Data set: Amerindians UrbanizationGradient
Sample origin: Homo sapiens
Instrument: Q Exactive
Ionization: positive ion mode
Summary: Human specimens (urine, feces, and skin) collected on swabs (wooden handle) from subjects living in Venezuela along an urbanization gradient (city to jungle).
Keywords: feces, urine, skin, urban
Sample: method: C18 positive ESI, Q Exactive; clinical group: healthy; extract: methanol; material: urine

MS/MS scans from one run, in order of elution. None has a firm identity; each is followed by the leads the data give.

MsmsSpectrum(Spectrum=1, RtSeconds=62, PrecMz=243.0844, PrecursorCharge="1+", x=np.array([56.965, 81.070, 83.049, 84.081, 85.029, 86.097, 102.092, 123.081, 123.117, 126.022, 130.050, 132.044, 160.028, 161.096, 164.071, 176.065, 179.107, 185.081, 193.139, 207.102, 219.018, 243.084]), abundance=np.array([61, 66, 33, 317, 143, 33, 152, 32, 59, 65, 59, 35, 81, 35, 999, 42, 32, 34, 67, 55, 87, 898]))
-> By mass alone: 85.029 C4H5O2+, 84.081 C5H10N+, 81.070 C6H9+.

MsmsSpectrum(Spectrum=2, RtSeconds=63, PrecMz=281.1133, PrecursorCharge="1+", x=np.array([70.029, 74.024, 81.070, 88.039, 95.086, 107.049, 120.081, 121.029, 130.050, 130.065, 131.049, 137.060, 149.060, 166.087, 189.102, 214.046, 218.081, 226.038, 234.066, 235.108, 258.035, 281.112]), abundance=np.array([350, 111, 23, 43, 23, 21, 999, 101, 54, 23, 42, 21, 41, 477, 43, 199, 39, 22, 48, 415, 22, 159]), label=["C3H4NO+", "C2H4NO2+", "", "C3H6NO2+", "", "", "C8H10N+", "C7H5O2+", "C5H8NO3+", "", "C9H7O+", "", "C9H9O2+", "C9H12NO2+", "C11H13N2O+", "", "", "", "", "C12H15N2O3+", "", "precursor"])
-> [M+H]+ of C13H16N2O5; best candidate, uncertain: beta-aspartyl-phenylalanine, NC(CC(=O)NC(Cc1ccccc1)C(=O)O)C(=O)O.
Candidates for C13H16N2O5 [M+H]+, with the chance of each: beta-aspartyl-phenylalanine, NC(CC(=O)NC(Cc1ccccc1)C(=O)O)C(=O)O: 0.60 | Asp-Phe, NC(CC(=O)O)C(=O)NC(Cc1ccccc1)C(=O)O: 0.05 | other: 0.35

MsmsSpectrum(Spectrum=3, RtSeconds=63, PrecMz=258.1697, PrecursorCharge="1+", x=np.array([58.066, 74.097, 81.070, 83.049, 84.081, 95.086, 112.051, 113.054, 121.028, 123.117, 140.069, 140.143, 150.007, 160.077, 195.033, 210.044, 213.043, 214.046, 216.055, 218.043, 234.065, 258.170]), abundance=np.array([814, 25, 122, 103, 61, 57, 162, 26, 29, 301, 96, 38, 25, 24, 52, 28, 58, 66, 35, 29, 77, 999]), label=["C3H8N+", "", "C6H9+", "C5H7O+", "C5H10N+", "C7H11+", "", "", "", "C9H15+", "", "C9H18N+", "", "", "", "", "", "", "", "", "", "precursor"])
-> Tentative composition C13H24NO4+.
Candidates for C13H23NO4 [M+H]+, with the chance of each: 4-oxo-4-(2,2,6,6-tetramethylpiperidin-4-yl)oxybutanoic acid, CC1(C)CC(OC(=O)CCC(=O)O)CC(C)(C)N1: 0.43 | other: 0.57

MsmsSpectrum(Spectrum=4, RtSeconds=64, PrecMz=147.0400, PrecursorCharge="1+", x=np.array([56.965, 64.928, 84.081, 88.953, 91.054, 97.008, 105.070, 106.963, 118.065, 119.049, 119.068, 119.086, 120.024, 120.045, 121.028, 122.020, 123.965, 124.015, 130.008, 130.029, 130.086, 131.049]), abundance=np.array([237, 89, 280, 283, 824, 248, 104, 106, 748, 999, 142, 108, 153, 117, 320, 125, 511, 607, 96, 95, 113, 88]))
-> By mass alone: 91.054 C7H7+.

MsmsSpectrum(Spectrum=5, RtSeconds=65, PrecMz=222.1121, PrecursorCharge="1+", x=np.array([55.055, 58.066, 83.049, 84.960, 91.054, 101.060, 105.034, 111.044, 119.049, 119.086, 129.055, 131.049, 135.044, 147.055, 151.039, 161.133, 163.039, 163.075, 175.087, 178.123, 199.997, 222.113]), abundance=np.array([32, 363, 34, 64, 154, 58, 181, 70, 461, 30, 36, 125, 109, 136, 94, 33, 115, 150, 97, 415, 72, 999]), label=["C4H7+", "C3H8N+", "C5H7O+", "", "C7H7+", "C5H9O2+", "C7H5O+", "C6H7O2+", "C8H7O+", "C9H11+", "C6H9O3+", "C9H7O+", "C8H7O2+", "", "C8H7O3+", "", "C9H7O3+", "C10H11O2+", "", "C11H16NO+", "", "precursor"])
-> Likely formula C12H16NO3 ([M]+, ion C12H16NO3+).
Candidates for C12H16NO3 [M]+, with the chance of each: C[N+](C)(C)C(C(=O)O)C(=O)c1ccccc1 (in silico): 0.17 | other: 0.83

MsmsSpectrum(Spectrum=6, RtSeconds=65, PrecMz=333.0752, PrecursorCharge="1+", x=np.array([72.081, 121.028, 141.012, 160.028, 169.007, 201.033, 309.897]), abundance=np.array([20, 22, 616, 30, 999, 555, 22]), label=["", "", "C5H5N2OS+", "", "C6H5N2O2S+", "C7H9N2O3S+ (piece *n1cc(CC(=O)OC)c(=O)[nH]c1=S)", ""])
-> Likely COC(=O)Cc1cn(C2OC(CO)C(O)C2O)c(=S)[nH]c1=O (C12H16N2O7S, [M+H]+). Class: Pyrimidine nucleosides.
Candidates, with the chance of each: COC(=O)Cc1cn(C2OC(CO)C(O)C2O)c(=S)[nH]c1=O as [M+H]+: 0.74 | COC(=O)CSc1[nH]c(=O)cc[n+]1C1OC(CO)C(O)C1O as [M+H]+: 0.04 | other: 0.22

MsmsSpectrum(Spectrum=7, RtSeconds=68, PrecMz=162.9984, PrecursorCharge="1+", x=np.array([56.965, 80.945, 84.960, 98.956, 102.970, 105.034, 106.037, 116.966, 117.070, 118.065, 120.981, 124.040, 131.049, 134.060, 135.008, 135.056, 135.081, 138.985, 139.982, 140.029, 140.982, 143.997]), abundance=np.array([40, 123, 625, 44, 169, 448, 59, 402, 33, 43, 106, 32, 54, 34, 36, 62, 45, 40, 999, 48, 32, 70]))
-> Likely inorganic or metal-containing ion. This scan alone may not settle the call.

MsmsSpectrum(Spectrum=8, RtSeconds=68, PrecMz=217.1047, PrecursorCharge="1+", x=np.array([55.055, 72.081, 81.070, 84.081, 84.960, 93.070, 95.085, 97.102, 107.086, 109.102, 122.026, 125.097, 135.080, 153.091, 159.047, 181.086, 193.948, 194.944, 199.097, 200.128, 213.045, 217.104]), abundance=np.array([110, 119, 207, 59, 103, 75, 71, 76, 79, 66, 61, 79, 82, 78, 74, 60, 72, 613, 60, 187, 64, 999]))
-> Tentative composition C8H18NaO5+. This spectrum alone may not be enough to confirm it.

MsmsSpectrum(Spectrum=9, RtSeconds=68, PrecMz=227.0774, PrecursorCharge="1+", x=np.array([81.070, 93.070, 96.005, 107.086, 113.964, 114.066, 121.102, 125.071, 145.102, 149.060, 151.039, 152.043, 159.033, 163.112, 163.941, 167.071, 181.049, 182.058, 191.106, 209.129, 210.053, 227.078]), abundance=np.array([42, 32, 59, 31, 47, 40, 42, 33, 29, 40, 999, 166, 30, 33, 30, 131, 29, 40, 52, 44, 33, 162]), label=["C6H9+", "", "C2H3NNaO2+", "", "", "", "", "", "", "", "C9H6NNa+•", "", "", "", "", "C10H10NNa+•", "", "C10H9NNaO+", "", "", "", "precursor"])
-> Likely Tryptophan, NC(Cc1c[nH]c2ccccc12)C(=O)O or a close isomer (C11H12N2O2, [M+Na]+).
Candidates for C11H12N2O2 [M+Na]+, with the chance of each: Tryptophan, NC(Cc1c[nH]c2ccccc12)C(=O)O: 0.42 | other: 0.58

MsmsSpectrum(Spectrum=10, RtSeconds=69, PrecMz=137.0599, PrecursorCharge="1+", x=np.array([55.935, 56.965, 58.029, 67.055, 79.055, 81.070, 88.968, 91.054, 92.058, 93.070, 95.049, 95.086, 105.034, 109.065, 110.060, 114.971, 119.049, 120.045, 121.029, 122.036, 128.951, 137.060]), abundance=np.array([167, 106, 42, 87, 86, 299, 39, 999, 150, 93, 80, 96, 39, 232, 70, 190, 79, 123, 53, 70, 226, 600]), label=["", "", "", "C5H7+", "C6H7+", "C6H9+", "", "C7H7+", "", "C7H9+", "C6H7O+", "", "", "C7H9O+", "", "", "C8H7O+", "", "C7H5O2+", "", "", "precursor"])
-> Likely formula C8H8O2 ([M+H]+, ion C8H9O2+).
Candidates for C8H8O2 [M+H]+, with the chance of each: 4-ethylcyclohexa-3,5-diene-1,2-dione, CCC1=CC(=O)C(=O)C=C1: 0.05 | 3-ethylcyclohexa-3,5-diene-1,2-dione, CCC1=CC=CC(=O)C1=O: 0.05 | 2,6-Dimethylbenzoquinone, CC1=CC(=O)C=C(C)C1=O: 0.04 | other: 0.86

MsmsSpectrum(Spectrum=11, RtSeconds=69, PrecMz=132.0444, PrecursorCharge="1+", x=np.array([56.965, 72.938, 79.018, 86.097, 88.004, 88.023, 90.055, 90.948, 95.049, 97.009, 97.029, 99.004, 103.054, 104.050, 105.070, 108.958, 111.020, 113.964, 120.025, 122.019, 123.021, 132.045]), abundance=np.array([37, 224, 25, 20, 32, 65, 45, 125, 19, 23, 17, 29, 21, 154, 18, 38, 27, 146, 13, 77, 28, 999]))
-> The ion is C8H6NO+. Another ion of the same compound would help confirm this.

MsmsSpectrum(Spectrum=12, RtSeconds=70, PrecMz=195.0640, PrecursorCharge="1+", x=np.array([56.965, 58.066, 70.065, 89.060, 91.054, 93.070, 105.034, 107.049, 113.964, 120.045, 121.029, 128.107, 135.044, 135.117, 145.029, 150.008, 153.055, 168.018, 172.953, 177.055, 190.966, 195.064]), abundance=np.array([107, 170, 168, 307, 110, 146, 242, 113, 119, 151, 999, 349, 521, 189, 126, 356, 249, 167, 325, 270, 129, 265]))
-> Neutral losses: C2H4O2 to 135.044. By mass alone: 153.055 C8H9O3+, 93.070 C7H9+, 91.054 C7H7+, 89.060 C4H9O2+, 58.066 C3H8N+.

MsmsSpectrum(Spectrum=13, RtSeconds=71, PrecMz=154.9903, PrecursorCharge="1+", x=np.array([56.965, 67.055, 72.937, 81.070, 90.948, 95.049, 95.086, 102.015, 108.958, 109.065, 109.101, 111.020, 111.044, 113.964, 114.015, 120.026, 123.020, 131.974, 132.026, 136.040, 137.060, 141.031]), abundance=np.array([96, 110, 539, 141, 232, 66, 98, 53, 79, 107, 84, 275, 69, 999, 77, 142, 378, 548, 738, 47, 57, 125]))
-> Probably not a sample metabolite as such: iron adduct ion, FeC4H7N2O+. This scan alone may not settle the call.

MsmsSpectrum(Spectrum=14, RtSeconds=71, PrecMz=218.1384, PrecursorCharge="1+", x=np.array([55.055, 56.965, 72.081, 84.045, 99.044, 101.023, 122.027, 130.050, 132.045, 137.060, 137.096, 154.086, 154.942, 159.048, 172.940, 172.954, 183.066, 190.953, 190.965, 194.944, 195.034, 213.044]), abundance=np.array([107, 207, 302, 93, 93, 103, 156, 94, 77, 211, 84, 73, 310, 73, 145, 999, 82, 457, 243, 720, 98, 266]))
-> Tentative composition C10H20NO4+. Some main peaks are unassigned, so the spectrum may be mixed.

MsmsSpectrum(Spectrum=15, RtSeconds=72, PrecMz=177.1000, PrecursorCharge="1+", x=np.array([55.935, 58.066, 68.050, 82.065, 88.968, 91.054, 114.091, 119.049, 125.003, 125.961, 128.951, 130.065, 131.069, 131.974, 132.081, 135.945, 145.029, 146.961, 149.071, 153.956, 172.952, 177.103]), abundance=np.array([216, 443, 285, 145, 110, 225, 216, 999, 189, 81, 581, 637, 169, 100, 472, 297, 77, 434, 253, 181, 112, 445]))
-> Tentative composition C8H14N2NaO+. Another ion of the same compound would help confirm this. Some main peaks are unassigned, so the spectrum may be mixed.
